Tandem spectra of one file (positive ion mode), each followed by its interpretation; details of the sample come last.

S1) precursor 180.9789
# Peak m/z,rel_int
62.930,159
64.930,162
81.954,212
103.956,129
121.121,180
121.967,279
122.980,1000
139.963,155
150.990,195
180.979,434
Reads as inorganic or metal-containing ion. Estimated probability 0.80. Observed at 11.4 min.

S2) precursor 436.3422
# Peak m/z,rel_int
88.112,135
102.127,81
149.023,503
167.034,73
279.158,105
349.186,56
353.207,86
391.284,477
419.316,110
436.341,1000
Ion formula C26H46NO4+; adduct and structure open. Likely class: Benzene and substituted derivatives. A better scan would help confirm this. Estimated probability 0.98. Observed at 11.6 min.
Assigned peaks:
- 149.023: C8H5O3+
- 167.034: C8H7O4+
- 279.158: C16H23O4+
- 391.284: C24H39O4+
- 419.316: C26H43O4+
- 436.341: C26H46NO4+ precursor

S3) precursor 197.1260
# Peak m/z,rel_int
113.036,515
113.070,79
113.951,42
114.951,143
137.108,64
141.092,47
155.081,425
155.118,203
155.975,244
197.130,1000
C10H17N2O2+; most likely C10H16N2O2 as [M+H]+. No structure assigned. Estimated probability 0.85. Observed at 12.2 min.
Assigned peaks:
- 113.036: C4H5N2O2+
- 113.070: C5H9N2O+
- 137.108: C8H13N2+
- 141.092: C8H13O2+
- 155.081: C7H11N2O2+
- 155.118: C8H15N2O+
- 197.130: C10H17N2O2+ precursor

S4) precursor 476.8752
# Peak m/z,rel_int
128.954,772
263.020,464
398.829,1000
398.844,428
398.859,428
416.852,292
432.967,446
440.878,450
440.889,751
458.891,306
Mass differences fit C6H6 to 398.829. Observed at 12.7 min.

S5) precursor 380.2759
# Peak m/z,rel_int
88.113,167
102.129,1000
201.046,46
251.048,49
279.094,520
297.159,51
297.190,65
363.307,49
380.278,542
Small ions: 102.129 C6H16N+, 88.113 C5H14N+. Observed at 12.8 min.

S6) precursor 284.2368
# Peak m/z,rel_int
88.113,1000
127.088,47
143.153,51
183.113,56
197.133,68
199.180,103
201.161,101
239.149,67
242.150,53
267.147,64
Ranked ion formulas (unconfirmed): C20H30N+ 0.25. Small ions: 88.113 C5H14N+. Observed at 12.9 min.

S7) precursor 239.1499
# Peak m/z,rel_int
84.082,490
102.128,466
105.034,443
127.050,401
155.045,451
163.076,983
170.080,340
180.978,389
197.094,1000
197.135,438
Small ions: 127.050 C5H7N2O2+, 102.128 C6H16N+. Observed at 13.2 min.

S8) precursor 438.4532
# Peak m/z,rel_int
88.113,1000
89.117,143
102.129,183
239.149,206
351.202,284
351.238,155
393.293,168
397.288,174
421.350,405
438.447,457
Small ions: 102.129 C6H16N+, 88.113 C5H14N+. Observed at 13.3 min.

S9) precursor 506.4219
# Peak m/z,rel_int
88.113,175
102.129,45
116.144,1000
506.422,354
Ranked ion formulas (unconfirmed): C31H56NO4+ 0.30. Small ions: 116.144 C7H18N+. Observed at 13.4 min.

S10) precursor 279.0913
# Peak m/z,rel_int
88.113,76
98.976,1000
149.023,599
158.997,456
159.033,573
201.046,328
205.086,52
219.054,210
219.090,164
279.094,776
Reads as metal adduct ion. Estimated probability 0.56. Observed at 13.7 min.

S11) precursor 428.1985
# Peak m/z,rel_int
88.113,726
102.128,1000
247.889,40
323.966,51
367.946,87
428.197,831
Ranked ion formulas (unconfirmed): C24H31NO4P+ 0.34. Small ions: 102.128 C6H16N+, 88.113 C5H14N+. Observed at 14.4 min.

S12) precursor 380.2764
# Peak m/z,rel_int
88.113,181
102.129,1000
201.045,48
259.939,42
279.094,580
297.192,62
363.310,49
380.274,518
Small ions: 102.129 C6H16N+, 88.113 C5H14N+. Observed at 14.4 min.

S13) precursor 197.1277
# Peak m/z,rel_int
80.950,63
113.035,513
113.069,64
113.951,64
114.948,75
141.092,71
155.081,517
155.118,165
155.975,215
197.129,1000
C10H17N2O2+; most likely C10H16N2O2 as [M+H]+. No structure assigned. A better scan would help confirm this. Estimated probability 0.72. Observed at 14.5 min.
Assigned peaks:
- 113.035: C4H5N2O2+
- 141.092: C8H13O2+
- 155.081: C7H11N2O2+
- 155.118: C8H15N2O+
- 197.129: C10H17N2O2+ precursor

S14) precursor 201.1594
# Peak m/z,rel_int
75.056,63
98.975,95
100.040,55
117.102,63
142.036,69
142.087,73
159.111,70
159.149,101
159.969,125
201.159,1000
Mass differences fit C2H2O to 159.149, C3H9N to 142.087. Small ions: 117.102 C5H13N2O+, 100.040 C4H6NO2+, 75.056 C2H7N2O+. Observed at 14.6 min.

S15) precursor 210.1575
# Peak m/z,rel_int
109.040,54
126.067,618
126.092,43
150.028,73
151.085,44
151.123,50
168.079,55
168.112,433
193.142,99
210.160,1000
Mass differences fit C3H6 to 168.112. Observed at 14.9 min.

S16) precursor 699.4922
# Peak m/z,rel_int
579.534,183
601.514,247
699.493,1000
C37H73NaO8P+; most likely C37H73O8P as [M+Na]+. No structure assigned. A better scan would help confirm this. Estimated probability 0.72. Observed at 15.2 min.
Assigned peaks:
- 579.534: C35H72NaO4+
- 601.514: C37H70NaO4+
- 699.493: C37H73NaO8P+ precursor

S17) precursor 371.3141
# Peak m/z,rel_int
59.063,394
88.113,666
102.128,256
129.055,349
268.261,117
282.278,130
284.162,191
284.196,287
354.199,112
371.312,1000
Tentative composition C22H43O4+. A better scan would help confirm this. Observed at 15.3 min.

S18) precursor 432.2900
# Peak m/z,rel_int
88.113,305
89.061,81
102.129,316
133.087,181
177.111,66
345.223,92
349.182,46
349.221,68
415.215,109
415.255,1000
Small ions: 102.129 C6H16N+, 88.113 C5H14N+. Observed at 15.4 min.

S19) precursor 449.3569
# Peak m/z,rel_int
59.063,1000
Tentative composition C26H50NaO4+. Another ion of the same compound would help confirm this. Observed at 15.7 min.

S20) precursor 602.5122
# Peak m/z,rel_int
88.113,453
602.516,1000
Ranked ion formulas (unconfirmed): C38H68NO4+ 0.61. Small ions: 88.113 C5H14N+. Observed at 16.3 min.

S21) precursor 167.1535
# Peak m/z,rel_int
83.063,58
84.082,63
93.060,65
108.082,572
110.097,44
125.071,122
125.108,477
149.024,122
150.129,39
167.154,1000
Tentative composition C10H19N2+. The call may need more than this one scan. Estimated probability 0.61. Observed at 16.4 min.
Assigned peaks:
- 108.082: C7H10N+
- 110.097: C7H12N+
- 125.108: C7H13N2+
- 150.129: C10H16N+
- 167.154: C10H19N2+ precursor

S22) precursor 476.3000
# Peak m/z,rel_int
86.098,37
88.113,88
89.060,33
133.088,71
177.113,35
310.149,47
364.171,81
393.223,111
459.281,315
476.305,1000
Small ions: 89.060 C4H9O2+, 86.098 C5H12N+. Observed at 16.6 min.

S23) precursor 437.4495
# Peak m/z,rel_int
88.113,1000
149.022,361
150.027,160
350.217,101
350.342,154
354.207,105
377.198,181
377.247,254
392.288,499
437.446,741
Small ions: 88.113 C5H14N+. Observed at 16.8 min.

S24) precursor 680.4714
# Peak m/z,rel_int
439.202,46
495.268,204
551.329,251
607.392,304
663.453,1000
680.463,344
Ranked ion formulas (unconfirmed): C35H70NO9S+ 0.10. Observed at 17.3 min.

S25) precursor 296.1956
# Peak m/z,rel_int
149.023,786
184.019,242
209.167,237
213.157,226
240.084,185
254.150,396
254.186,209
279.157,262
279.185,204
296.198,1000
Mass differences fit C2H2O to 254.186, C3H6 to 254.150. Observed at 17.9 min.

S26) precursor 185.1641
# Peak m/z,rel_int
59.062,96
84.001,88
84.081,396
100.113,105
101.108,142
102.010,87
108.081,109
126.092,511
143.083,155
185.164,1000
Tentative composition C10H21N2O+. A better scan would help confirm this. Estimated probability 0.78. Observed at 18.0 min.
Assigned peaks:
- 59.062: C2H7N2+
- 84.081: C5H10N+
- 101.108: C5H13N2+
- 108.081: C7H10N+
- 126.092: C7H12NO+
- 185.164: C10H21N2O+ precursor

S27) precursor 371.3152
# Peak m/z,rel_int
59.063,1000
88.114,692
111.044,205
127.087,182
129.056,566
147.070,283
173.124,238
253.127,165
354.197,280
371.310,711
Tentative composition C22H43O4+. A better scan would help confirm this. Observed at 18.0 min.

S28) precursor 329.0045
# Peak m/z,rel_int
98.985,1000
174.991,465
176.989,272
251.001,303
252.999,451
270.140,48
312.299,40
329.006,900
Tentative composition C9H19Cl3O4P+. What was isolated is the M+2 isotope of that ion. Observed at 18.1 min.

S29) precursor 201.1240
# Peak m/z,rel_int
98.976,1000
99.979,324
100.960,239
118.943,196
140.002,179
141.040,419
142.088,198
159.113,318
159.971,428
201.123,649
Mass differences fit C2H2O to 159.113. Observed at 18.2 min.

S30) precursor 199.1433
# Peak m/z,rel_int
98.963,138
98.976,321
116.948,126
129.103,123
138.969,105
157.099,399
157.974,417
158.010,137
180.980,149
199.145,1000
Tentative composition C10H19N2O2+. The call may need more than this one scan. Much of the strong signal is not assigned to this ion. Observed at 18.4 min.

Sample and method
Source: Homo sapiens
Clinical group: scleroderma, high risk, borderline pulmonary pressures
Material: plasma
Method: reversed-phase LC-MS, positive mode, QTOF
Treatment: peak exercise
Data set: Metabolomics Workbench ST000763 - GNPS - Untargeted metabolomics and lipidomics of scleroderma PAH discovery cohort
